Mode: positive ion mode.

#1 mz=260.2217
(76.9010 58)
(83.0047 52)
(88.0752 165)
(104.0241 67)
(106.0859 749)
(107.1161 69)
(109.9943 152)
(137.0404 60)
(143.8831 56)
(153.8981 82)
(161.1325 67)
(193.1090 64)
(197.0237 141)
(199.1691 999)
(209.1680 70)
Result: Low-mass fragments fit 106.0859 C4H12NO2+, 88.0752 C4H10NO+. Tentative formulas, best first: C14H30NO3+ (score 0.46, explains 45%). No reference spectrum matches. It comes off at 204 s.

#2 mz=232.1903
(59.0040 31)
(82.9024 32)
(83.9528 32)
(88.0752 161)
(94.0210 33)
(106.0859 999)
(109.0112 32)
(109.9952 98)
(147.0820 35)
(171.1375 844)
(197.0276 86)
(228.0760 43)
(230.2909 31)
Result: [M+H]+ of C12H25NO3, probably N,N-bis(2-hydroxyethyl)octanamide, CCCCCCCC(=O)N(CCO)CCO. Confidence 0.76. It comes off at 212 s.
Candidates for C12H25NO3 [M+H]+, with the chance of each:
- 0.76 N,N-bis(2-hydroxyethyl)octanamide, CCCCCCCC(=O)N(CCO)CCO
- 0.24 none of these
Annotated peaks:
- 88.0752 C4H10NO+
- 106.0859 C4H12NO2+ (*N(CCO)CCO)
- 171.1375 C10H19O2+ (loss of C2H7NO)

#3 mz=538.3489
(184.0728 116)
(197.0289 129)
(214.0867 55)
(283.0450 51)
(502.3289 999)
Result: A weak lead: LPC 18:1;O, C26H52NO8P, [M+H]+. Confidence 0.60. It comes off at 258 s.
Annotated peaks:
- 184.0728 C5H15NO4P+
- 214.0867 C13H12NO2+
- 502.3289 C26H49NO6P+ (loss of 2 H2O)

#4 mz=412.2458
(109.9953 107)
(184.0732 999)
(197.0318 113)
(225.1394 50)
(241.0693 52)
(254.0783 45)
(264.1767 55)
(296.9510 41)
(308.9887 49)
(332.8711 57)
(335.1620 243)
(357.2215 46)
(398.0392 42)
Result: A weak lead: LPC 10:0, C18H38NO7P, [M+H]+. Confidence 0.60. It comes off at 267 s.
Annotated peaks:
- 184.0732 C5H15NO4P+
- 254.0783 C8H17NO6P+
- 335.1620 C15H28O6P+ (loss of C3H11NO)

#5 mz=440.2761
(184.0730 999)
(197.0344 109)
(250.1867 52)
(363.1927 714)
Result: Likely the lipid LPC 12:0 (C20H42NO7P, [M+H]+). Confidence 0.83. It comes off at 271 s.
Annotated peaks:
- 184.0730 C5H15NO4P+
- 363.1927 C17H32O6P+ (loss of C3H11NO)

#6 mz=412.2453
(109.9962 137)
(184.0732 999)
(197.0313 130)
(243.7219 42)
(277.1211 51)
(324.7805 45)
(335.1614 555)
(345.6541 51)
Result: A weak lead: LPC 10:0, C18H38NO7P, [M+H]+. Confidence 0.62. It comes off at 288 s.
Annotated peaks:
- 184.0732 C5H15NO4P+
- 335.1614 C15H28O6P+ (loss of C3H11NO)

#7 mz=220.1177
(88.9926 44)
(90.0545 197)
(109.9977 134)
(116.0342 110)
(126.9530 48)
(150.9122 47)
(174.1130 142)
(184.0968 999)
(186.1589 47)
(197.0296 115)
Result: Tentatively pantothenic acid, CC(C)(CO)C(O)C(=O)NCCC(=O)O (C9H17NO5, [M+H]+). Confidence 0.61. It comes off at 352 s.
Candidates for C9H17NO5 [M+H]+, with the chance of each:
- 0.61 pantothenic acid, CC(C)(CO)C(O)C(=O)NCCC(=O)O
- 0.04 2-[(2,4-dihydroxy-3,3-dimethylbutanoyl)amino]propanoic acid, CC(NC(=O)C(O)C(C)(C)CO)C(=O)O
- 0.35 none of these
Annotated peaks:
- 90.0545 C3H8NO2+
- 116.0342 C4H6NO3+
- 174.1130 C8H16NO3+ (loss of CH2O2)
- 184.0968 C9H14NO3+ (loss of 2 H2O)

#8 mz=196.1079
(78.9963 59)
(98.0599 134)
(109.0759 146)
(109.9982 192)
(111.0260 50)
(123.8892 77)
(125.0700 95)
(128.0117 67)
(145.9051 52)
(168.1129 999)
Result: Ion C9H14N3O2+, likely [M+H]+ of C9H13N3O2; structure open. Confidence 0.71. It comes off at 364 s.
Candidates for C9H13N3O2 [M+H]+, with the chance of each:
- 0.09 CCCc1c(C)nc(NC=O)[nH]c1=O (in silico)
- 0.08 CC1N=C2C(C)NC(=O)C(C)N2C1=O
- 0.83 none of these
Annotated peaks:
- 98.0599 C5H8NO+ (loss of C4H6N2O)
- 109.0759 C6H9N2+ (loss of C3H5NO2)
- 109.9982 C3N3O2+ (loss of C6H14)
- 125.0700 C6H9N2O+ (loss of C3H5NO)
- 168.1129 C8H14N3O+ (loss of CO)

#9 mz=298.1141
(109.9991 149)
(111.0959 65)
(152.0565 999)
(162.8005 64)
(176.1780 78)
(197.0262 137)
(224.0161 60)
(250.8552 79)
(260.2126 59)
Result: Best ion formula, uncertain: C11H16N5O5+. A better scan would help confirm this. Confidence 0.82. It comes off at 416 s.
Annotated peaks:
- 152.0565 C5H6N5O+

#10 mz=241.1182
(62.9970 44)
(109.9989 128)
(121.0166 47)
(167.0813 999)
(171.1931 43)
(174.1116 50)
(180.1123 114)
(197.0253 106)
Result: Tentative formulas, best first: C11H17N2O4+ (score 0.12, explains 55%). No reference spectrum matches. It comes off at 432 s.

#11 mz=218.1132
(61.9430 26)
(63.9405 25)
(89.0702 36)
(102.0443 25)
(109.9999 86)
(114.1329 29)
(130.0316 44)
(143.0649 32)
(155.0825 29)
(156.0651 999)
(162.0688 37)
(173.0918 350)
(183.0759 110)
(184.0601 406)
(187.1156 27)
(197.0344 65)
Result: Best ion formula, uncertain: C8H16N3O4+. The call may need more than this one scan. Confidence 0.58. It comes off at 520 s.
Annotated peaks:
- 156.0651 C7H10NO3+ (loss of CH6N2O)
- 173.0918 C7H13N2O3+ (loss of CH3NO)
- 183.0759 C8H11N2O3+ (loss of H2O + NH3)

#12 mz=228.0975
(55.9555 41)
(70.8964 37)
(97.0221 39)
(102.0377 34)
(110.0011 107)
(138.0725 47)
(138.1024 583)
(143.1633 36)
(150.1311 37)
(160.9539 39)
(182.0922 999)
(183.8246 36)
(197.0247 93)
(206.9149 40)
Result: Neutral losses: CH2O2 to 182.0922. Tentative formulas, best first: C9H14N3O4+ (score 0.42, explains 40%). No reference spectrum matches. It comes off at 587 s.

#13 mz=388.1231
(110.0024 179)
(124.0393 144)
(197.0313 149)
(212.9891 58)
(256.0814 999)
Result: Neutral losses: C5H8O4 to 256.0814. Low-mass fragments fit 124.0393 C6H6NO2+. No confident formula. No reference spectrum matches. It comes off at 645 s.

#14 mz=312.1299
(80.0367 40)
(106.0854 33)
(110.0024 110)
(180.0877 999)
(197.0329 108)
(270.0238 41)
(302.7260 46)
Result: Best ion formula, uncertain: C12H18N5O5+. Confidence 0.86. It comes off at 677 s.
Candidates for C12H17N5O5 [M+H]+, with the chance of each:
- 0.14 N2,N2-Dimethylguanosine, CN(C)c1nc2c(ncn2C2OC(CO)C(O)C2O)c(=O)[nH]1
- 0.86 none of these
Annotated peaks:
- 180.0877 C7H10N5O+

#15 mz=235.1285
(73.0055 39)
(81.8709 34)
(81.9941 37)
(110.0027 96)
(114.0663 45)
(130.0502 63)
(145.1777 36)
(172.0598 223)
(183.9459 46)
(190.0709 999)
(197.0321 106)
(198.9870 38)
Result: Best ion formula, uncertain: C9H19N2O5+. The call may need more than this one scan. Confidence 0.60. It comes off at 696 s.
Candidates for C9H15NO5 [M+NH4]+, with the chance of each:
- 0.43 2-(butanoylamino)pentanedioic acid, CCCC(=O)NC(CCC(=O)O)C(=O)O
- 0.57 none of these
Annotated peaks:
- 130.0502 C5H8NO3+
- 172.0598 C7H10NO4+ (loss of C2H9NO)
- 190.0709 C7H12NO5+ (loss of C2H7N)

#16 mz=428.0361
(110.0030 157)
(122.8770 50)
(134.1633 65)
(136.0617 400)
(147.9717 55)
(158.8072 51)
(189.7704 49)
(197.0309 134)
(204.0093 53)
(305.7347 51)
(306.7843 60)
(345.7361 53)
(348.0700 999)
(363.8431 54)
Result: Tentatively Adenosine 5'-diphosphate, Nc1ncnc2c1ncn2C1OC(COP(=O)(O)OP(=O)(O)O)C(O)C1O (C10H15N5O10P2, [M+H]+). Class: Purine nucleotides. Confidence 0.64. It comes off at 757 s.
Candidates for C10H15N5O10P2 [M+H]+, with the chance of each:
- 0.64 Adenosine 5'-diphosphate, Nc1ncnc2c1ncn2C1OC(COP(=O)(O)OP(=O)(O)O)C(O)C1O
- 0.04 Adenosine 3',5'-diphosphate, Nc1ncnc2c1ncn2C1OC(COP(=O)(O)O)C(OP(=O)(O)O)C1O
- 0.32 none of these
Annotated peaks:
- 136.0617 C5H6N5+
- 348.0700 C10H15N5O7P+ (loss of HPO3)

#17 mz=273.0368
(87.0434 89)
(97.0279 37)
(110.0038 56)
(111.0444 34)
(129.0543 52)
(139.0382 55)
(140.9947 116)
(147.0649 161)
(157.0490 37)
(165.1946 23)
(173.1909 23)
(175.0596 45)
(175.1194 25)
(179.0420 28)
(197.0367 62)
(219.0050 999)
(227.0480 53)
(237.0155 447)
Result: Neutral losses: 2 H2O to 237.0155, 3 H2O to 219.0050, C5H8O4 to 140.9947. Tentative formulas, best first: C7H14O9P+ (score 0.58, explains 71%); C9H14KO7+ (score 0.16, explains 75%). If C7H14O9P+: main product ions: 237.0155 C7H10O7P+, 219.0050 C7H8O6P+, 175.0596 C7H11O5+, 147.0649 C6H11O4+, 140.9947 C2H6O5P+, 139.0382 C7H7O3+, 129.0543 C6H9O3+, 87.0434 C4H7O2+. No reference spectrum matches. It comes off at 816 s.

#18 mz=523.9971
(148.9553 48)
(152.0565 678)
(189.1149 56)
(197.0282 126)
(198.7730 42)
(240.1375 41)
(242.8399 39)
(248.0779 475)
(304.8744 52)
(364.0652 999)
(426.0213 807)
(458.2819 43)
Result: Composition C10H17N5O14P3+; not identified further. Confidence 0.97. It comes off at 989 s.
Annotated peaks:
- 148.9553 C3H3O3P2+
- 152.0565 C5H6N5O+
- 304.8744 C2N2O10P3+
- 426.0213 C10H14N5O10P2+ (loss of H3PO4)

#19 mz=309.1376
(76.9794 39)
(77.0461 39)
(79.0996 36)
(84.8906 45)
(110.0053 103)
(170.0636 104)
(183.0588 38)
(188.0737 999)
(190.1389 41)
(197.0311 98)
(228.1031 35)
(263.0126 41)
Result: Tentative formulas, best first: C14H21N4O2S+ (score 0.14, explains 68%). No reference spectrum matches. It comes off at 1084 s.

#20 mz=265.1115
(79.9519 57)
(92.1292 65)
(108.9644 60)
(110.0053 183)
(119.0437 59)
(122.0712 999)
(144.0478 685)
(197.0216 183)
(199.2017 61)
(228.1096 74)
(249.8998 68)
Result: Best ion formula, uncertain: C12H17N4OS+. Class: Diazines. Confidence 0.88. It comes off at 1397 s.
Annotated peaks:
- 110.0053 C5H4NS+
- 122.0712 C6H8N3+
- 144.0478 C6H10NOS+

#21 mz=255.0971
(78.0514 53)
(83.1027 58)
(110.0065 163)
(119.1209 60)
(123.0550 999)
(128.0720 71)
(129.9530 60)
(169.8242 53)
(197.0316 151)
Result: Composition C11H15N2O5+; not identified further. A better scan would help confirm this. Confidence 0.97. It comes off at 1717 s.
Annotated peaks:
- 123.0550 C6H7N2O+

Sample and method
Species: Schizosaccharomyces pombe
Acquired on: LTQ Orbitrap Classic (Thermo Scientific)
Sample: material: cell extract
Project: MetaboLights MTBLS316 - GNPS Specific biomarkers for stochastic division patterns and starvation-induced quiescence under limited glucose levels in fission yeast
